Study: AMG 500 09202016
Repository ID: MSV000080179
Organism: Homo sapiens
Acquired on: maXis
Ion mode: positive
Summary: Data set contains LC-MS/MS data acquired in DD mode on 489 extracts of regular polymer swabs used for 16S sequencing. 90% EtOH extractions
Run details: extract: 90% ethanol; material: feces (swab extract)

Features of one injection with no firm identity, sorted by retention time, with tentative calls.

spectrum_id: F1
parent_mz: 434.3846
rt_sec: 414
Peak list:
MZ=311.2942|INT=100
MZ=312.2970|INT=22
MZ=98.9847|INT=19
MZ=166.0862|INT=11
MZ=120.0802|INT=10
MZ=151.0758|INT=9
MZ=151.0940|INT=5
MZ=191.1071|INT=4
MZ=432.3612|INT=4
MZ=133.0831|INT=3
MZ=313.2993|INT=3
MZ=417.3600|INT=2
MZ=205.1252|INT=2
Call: Composition C24H52NO5+; not identified further. Some main peaks are unassigned, so the spectrum may be mixed.

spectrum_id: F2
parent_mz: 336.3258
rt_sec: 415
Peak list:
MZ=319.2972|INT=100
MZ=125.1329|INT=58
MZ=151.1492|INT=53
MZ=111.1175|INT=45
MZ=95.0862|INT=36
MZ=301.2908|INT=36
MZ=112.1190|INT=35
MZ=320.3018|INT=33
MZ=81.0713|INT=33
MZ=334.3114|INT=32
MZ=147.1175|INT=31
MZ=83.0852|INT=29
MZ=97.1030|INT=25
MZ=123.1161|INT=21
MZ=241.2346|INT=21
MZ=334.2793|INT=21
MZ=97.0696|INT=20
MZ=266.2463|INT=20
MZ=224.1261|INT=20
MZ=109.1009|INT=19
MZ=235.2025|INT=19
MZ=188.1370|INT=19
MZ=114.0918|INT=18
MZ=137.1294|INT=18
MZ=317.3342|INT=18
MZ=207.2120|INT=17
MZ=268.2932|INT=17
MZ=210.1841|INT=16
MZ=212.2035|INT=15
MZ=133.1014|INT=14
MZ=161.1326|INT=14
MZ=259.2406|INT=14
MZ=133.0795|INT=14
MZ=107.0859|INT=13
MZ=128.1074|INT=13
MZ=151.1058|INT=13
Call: Fragments with one fitting formula: 133.1014 C10H13+, 128.1074 C7H14NO+, 125.1329 C9H17+, 123.1161 C9H15+, 114.0918 C6H12NO+, 111.1175 C8H15+, 109.1009 C8H13+, 107.0859 C8H11+, 95.0862 C7H11+, 83.0852 C6H11+. Formula: undetermined. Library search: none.

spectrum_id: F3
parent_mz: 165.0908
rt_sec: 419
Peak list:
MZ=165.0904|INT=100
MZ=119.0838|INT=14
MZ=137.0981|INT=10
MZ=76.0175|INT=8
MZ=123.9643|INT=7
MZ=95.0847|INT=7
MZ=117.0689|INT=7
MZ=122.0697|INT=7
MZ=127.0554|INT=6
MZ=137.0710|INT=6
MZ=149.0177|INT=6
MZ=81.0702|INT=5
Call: Best ion formula, uncertain: C10H13O2+. Possibly formed in the source.

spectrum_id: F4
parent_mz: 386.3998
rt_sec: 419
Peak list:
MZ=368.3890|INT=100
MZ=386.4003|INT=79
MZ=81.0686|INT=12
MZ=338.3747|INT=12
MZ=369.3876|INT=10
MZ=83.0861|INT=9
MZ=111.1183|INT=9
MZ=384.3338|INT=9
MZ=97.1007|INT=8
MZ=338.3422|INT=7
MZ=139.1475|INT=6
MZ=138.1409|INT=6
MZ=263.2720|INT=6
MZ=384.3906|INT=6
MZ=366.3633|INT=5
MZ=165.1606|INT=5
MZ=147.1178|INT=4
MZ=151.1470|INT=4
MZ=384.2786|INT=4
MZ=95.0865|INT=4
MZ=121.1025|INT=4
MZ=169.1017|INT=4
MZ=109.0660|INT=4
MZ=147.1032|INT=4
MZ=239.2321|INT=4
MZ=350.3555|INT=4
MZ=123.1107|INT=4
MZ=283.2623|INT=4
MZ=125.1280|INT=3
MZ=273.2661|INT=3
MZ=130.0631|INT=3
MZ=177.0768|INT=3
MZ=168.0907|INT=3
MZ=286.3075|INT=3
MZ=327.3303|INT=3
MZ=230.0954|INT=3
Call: C24H52NO2+; most likely C24H51NO2 as [M+H]+. No structure assigned. Confidence 0.79.
Assigned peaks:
83.0861: C6H11+
95.0865: C7H11+
97.1007: C7H13+
139.1475: C10H19+
338.3422: C22H44NO+ (loss of C2H8O)
368.3890: C24H50NO+ (loss of H2O)
386.4003: C24H52NO2+ precursor

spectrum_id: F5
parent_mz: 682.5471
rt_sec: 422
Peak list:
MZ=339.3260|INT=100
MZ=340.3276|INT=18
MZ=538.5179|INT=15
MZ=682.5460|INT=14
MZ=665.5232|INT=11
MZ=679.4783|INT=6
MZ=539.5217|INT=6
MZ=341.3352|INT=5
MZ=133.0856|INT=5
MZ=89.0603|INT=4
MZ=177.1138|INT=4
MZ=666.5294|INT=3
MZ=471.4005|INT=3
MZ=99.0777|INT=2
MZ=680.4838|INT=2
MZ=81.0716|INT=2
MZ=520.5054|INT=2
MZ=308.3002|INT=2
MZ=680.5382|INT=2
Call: C36H76NO10+; most likely C36H72O10 as [M+NH4]+. No structure assigned. A better scan would help confirm this. Confidence 0.88.
Structure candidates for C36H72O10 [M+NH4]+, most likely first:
16% CCCCCCCCCCCCCCCCCCCC(=O)OCCOCCOCCOCCOCCOCCOCCOCCO (in silico)
3% CCCCCCCCC=CCCCCCCCCOCCOCCOCCOCCOCCOCCOCCOCCOCCO
81% something else
Assigned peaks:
339.3260: C22H43O2+
538.5179: C34H68NO3+
682.5460: C36H76NO10+ precursor

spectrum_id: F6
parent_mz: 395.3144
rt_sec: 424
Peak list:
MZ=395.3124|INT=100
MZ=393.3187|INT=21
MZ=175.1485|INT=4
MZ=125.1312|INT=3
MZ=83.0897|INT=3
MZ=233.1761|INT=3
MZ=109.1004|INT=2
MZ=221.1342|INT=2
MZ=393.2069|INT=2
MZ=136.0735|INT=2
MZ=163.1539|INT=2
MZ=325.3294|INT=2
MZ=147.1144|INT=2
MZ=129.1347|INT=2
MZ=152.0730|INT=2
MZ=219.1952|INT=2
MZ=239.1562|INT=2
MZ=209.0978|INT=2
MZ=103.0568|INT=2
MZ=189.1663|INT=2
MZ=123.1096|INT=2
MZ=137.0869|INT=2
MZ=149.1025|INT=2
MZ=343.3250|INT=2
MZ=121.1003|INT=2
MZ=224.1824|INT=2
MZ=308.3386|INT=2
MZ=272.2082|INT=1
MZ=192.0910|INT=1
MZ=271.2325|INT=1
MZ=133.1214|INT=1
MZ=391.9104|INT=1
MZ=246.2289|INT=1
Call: Best ion formula, uncertain: C22H44NaO4+. This ion alone may not settle the call.

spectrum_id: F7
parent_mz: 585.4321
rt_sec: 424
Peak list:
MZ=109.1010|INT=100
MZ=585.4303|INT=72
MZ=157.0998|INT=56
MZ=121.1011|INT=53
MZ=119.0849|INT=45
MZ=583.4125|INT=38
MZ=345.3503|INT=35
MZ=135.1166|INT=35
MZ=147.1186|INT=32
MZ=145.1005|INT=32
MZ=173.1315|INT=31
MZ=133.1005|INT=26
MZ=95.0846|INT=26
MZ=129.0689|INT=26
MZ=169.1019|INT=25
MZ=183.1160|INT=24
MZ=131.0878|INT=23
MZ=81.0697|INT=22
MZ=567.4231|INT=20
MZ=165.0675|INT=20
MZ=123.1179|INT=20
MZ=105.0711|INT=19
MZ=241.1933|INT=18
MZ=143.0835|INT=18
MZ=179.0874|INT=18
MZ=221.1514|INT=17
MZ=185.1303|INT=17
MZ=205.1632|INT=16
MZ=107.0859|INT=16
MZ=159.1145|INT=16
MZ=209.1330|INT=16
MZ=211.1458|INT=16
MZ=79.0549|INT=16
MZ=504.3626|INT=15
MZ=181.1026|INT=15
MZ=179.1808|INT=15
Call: Tentatively Antheraxanthin, CC(C=CC=C(C)C=CC1=C(C)CC(O)CC1(C)C)=CC=CC=C(C)C=CC=C(C)C=CC12OC1(C)CC(O)CC2(C)C or a related isomer (C40H56O3, [M+H]+). Confidence 0.60.
Structure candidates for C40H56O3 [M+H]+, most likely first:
30% capsanthin, CC(C=CC=C(C)C=CC(=O)C1(C)CC(O)CC1(C)C)=CC=CC=C(C)C=CC=C(C)C=CC1=C(C)CC(O)CC1(C)C
26% Antheraxanthin, CC(C=CC=C(C)C=CC1=C(C)CC(O)CC1(C)C)=CC=CC=C(C)C=CC=C(C)C=CC12OC1(C)CC(O)CC2(C)C
6% CC(=O)CCCC(C)(C)C(=O)C=CC(C)=CC=CC(C)=CC=CC=C(C)C=CC=C(C)C=CC12OC1(C)CCCC2(C)C
38% something else
Assigned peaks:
79.0549: C6H7+
81.0697: C6H9+
95.0846: C7H11+
107.0859: C8H11+
109.1010: C8H13+
119.0849: C9H11+
121.1011: C9H13+
129.0689: C10H9+
133.1005: C10H13+
135.1166: C10H15+
145.1005: C11H13+
169.1019: C13H13+
173.1315: C13H17+
183.1160: C14H15+
209.1330: C16H17+
345.3503: C25H45+
585.4303: C40H57O3+ precursor

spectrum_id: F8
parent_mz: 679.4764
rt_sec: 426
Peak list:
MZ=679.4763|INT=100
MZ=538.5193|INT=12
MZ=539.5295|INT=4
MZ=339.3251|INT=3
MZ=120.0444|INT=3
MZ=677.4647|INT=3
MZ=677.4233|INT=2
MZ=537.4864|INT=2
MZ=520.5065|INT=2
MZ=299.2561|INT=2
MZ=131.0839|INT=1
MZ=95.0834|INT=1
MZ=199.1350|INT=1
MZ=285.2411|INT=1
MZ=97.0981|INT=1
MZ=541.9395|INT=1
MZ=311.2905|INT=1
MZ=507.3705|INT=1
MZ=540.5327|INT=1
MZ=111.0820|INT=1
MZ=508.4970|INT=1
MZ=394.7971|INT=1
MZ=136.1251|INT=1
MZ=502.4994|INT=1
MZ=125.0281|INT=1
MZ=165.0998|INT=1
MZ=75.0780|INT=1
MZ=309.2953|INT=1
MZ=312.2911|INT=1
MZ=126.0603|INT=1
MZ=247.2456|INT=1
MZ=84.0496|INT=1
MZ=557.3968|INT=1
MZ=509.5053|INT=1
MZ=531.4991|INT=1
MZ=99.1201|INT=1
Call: Formula: undetermined. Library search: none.

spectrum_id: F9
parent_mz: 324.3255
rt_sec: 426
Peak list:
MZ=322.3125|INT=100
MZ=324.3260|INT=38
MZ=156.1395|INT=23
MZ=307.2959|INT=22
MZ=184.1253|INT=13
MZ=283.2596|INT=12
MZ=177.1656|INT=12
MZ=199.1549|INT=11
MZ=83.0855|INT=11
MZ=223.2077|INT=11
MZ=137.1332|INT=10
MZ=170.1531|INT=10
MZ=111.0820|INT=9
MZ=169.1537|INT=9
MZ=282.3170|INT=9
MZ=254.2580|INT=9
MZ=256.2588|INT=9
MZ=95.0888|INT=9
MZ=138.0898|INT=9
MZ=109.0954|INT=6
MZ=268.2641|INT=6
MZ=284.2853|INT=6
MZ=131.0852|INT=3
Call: Composition C21H42NO+; not identified further. A better scan would help confirm this.

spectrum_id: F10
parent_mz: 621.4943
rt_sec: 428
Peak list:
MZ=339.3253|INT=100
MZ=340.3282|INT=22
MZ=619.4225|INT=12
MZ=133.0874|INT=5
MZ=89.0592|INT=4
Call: C34H69O9+; most likely C34H68O9 as [M+H]+. No structure assigned. A better scan would help confirm this. Confidence 0.89.
Structure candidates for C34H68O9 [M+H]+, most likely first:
15% CCCCCCCCCCCCCCCCCCCC(=O)OCCOCCOCCOCCOCCOCCOCCO (in silico)
85% something else
Assigned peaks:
339.3253: C22H43O2+

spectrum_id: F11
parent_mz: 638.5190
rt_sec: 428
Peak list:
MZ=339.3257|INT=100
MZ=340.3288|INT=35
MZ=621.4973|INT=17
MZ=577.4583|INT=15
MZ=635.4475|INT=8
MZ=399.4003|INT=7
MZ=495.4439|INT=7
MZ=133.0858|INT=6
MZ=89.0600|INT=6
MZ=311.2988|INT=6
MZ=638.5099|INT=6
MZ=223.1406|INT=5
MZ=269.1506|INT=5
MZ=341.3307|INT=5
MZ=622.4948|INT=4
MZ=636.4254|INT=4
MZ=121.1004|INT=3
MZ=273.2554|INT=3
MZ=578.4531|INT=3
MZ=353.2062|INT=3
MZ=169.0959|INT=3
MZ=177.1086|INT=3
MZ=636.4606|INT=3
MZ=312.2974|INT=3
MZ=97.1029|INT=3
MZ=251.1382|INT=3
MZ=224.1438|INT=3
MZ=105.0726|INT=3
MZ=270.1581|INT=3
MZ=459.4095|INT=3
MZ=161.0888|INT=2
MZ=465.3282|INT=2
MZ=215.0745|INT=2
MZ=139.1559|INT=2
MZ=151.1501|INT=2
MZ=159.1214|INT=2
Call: C34H72NO9+; most likely C34H68O9 as [M+NH4]+. No structure assigned. A better scan would help confirm this. Confidence 0.75.
Structure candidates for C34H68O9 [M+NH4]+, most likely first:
14% CCCCCCCCCCCCCCCCCCCC(=O)OCCOCCOCCOCCOCCOCCOCCO (in silico)
86% something else
Assigned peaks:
339.3257: C22H43O2+

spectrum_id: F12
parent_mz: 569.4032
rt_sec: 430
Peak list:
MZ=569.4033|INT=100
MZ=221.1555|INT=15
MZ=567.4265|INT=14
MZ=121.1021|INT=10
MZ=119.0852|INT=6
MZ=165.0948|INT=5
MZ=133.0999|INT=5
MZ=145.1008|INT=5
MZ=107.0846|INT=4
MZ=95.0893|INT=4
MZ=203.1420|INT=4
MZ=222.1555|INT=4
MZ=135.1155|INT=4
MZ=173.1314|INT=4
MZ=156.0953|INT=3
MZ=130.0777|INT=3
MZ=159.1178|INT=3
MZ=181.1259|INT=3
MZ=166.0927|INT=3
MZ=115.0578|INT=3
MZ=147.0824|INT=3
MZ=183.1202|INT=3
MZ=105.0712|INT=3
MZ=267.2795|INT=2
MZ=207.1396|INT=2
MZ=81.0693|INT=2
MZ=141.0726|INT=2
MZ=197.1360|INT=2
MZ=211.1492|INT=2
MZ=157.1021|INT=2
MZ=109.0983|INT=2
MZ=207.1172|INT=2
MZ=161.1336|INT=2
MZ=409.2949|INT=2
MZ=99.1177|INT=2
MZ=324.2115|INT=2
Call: Fragments with one fitting formula: 145.1008 C11H13+, 119.0852 C9H11+, 81.0693 C6H9+. Formula: undetermined. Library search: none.

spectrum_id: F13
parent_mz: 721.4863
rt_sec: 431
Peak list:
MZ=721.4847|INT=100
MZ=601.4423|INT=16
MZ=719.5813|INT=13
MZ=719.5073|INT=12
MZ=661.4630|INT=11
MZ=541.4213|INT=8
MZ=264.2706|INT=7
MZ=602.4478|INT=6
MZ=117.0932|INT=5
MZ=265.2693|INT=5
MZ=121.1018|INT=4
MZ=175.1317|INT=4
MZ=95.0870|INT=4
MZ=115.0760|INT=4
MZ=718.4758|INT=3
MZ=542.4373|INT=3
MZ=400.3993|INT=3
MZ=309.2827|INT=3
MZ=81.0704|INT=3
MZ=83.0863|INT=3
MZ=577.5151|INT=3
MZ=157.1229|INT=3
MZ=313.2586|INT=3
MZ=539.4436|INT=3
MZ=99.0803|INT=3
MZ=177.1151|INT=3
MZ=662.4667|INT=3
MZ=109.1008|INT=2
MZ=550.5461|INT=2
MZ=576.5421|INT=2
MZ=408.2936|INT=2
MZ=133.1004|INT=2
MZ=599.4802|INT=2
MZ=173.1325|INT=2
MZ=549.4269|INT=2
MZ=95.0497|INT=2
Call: Best ion formula, uncertain: C41H69O10+. A better scan would help confirm this.

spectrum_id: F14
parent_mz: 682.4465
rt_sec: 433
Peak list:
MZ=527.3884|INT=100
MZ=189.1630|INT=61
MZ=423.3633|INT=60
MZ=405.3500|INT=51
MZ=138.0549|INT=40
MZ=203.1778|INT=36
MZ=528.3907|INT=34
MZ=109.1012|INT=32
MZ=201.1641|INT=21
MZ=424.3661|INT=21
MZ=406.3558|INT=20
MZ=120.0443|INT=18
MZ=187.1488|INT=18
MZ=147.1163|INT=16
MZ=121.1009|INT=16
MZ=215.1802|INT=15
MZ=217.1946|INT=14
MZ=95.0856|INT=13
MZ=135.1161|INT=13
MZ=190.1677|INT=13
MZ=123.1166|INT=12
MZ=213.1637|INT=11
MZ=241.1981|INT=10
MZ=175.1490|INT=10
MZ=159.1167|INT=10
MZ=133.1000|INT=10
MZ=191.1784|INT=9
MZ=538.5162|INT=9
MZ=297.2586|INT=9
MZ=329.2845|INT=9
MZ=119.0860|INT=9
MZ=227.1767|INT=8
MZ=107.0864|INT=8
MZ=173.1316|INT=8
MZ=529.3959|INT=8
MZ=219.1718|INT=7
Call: Tentatively 7-Epizucchini factor A, CC1(COC(=O)c2ccccc2)CCC2(C)CCC3(C)C4=C(CCC3(C)C2C1)C1(C)CCC(OC(=O)c2ccc(N)cc2)C(C)(C)C1CC4O or a related isomer (C44H59NO5, [M+H]+). Confidence 0.51.
Structure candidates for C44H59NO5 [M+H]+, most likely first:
42% 7-Epizucchini factor A, CC1(COC(=O)c2ccccc2)CCC2(C)CCC3(C)C4=C(CCC3(C)C2C1)C1(C)CCC(OC(=O)c2ccc(N)cc2)C(C)(C)C1CC4O
58% something else
Assigned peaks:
95.0856: C7H11+
107.0864: C8H11+
109.1012: C8H13+
119.0860: C9H11+
120.0443: C7H6NO+
121.1009: C9H13+
123.1166: C9H15+
135.1161: C10H15+
138.0549: C7H8NO2+
147.1163: C11H15+
159.1167: C12H15+
173.1316: C13H17+
175.1490: C13H19+
187.1488: C14H19+
189.1630: C14H21+
201.1641: C15H21+
213.1637: C16H21+
215.1802: C16H23+
217.1946: C16H25+
297.2586: C22H33+
329.2845: C23H37O+
405.3500: C30H45+
423.3633: C30H47O+
527.3884: C37H51O2+

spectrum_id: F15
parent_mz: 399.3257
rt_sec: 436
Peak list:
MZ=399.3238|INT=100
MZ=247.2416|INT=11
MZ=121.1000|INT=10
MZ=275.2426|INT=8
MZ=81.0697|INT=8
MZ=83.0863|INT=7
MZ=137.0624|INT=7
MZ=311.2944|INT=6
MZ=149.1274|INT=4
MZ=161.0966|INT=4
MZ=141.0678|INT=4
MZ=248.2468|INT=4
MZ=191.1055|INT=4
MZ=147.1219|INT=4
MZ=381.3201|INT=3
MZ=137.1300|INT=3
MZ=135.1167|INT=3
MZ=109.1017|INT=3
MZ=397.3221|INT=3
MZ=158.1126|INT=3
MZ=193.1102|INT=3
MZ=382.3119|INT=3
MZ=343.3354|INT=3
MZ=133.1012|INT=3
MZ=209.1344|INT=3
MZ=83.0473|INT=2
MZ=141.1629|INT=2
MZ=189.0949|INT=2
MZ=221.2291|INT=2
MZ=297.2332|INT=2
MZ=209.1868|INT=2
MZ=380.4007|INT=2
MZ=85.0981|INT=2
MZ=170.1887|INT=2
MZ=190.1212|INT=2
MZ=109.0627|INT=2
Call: Composition C27H43O2+; not identified further.
